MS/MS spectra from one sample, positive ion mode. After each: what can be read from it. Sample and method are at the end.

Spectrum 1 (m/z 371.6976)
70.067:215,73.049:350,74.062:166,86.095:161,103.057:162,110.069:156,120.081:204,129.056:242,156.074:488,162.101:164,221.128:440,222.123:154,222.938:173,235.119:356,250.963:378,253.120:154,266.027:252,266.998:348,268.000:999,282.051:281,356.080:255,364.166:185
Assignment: Fragments with one fitting formula: 120.081 C8H10N+. Elutes at 8.6 min.

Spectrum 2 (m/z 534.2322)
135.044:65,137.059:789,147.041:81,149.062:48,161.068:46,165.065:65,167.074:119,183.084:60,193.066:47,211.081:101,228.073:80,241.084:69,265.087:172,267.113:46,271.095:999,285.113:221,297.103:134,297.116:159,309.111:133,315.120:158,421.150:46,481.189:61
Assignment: Likely formula C27H32O10 ([M+NH4]+, ion C27H36NO10+). Elutes at 8.6 min.
Fragment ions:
481.189 C27H29O8+ (2 H2O + NH3 lost)
421.150 C21H25O9+
309.111 C19H17O4+
285.113 C17H17O4+
265.087 C17H13O3+
228.073 C6H14NO8+
211.081 C7H15O7+
193.066 C14H9O+
167.074 C12H9N+•
137.059 C8H9O2+
135.044 C8H7O2+
Structure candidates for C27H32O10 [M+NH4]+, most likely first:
COc1cc(C(O)C(CO)Oc2ccc(C(O)C(CO)c3ccc(O)c(OC)c3)cc2OC)ccc1O: 0.44
COc1cc(C(O)C(CO)Oc2ccc(C(O)C(CO)Oc3ccccc3OC)cc2OC)ccc1O: 0.06
none of these: 0.50

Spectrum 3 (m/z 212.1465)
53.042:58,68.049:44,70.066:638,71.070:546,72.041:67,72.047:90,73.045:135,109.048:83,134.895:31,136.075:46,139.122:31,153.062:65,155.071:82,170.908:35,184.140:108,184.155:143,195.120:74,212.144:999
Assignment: Losses from the precursor: NH3 to 195.120. Fragments with one fitting formula: 70.066 C4H8N+. Elutes at 8.6 min.

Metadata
Source given for the study: vinegar
Acquired on: Agilent 5977B,  TripleTOF5600
Material: commercial vinegar
Title: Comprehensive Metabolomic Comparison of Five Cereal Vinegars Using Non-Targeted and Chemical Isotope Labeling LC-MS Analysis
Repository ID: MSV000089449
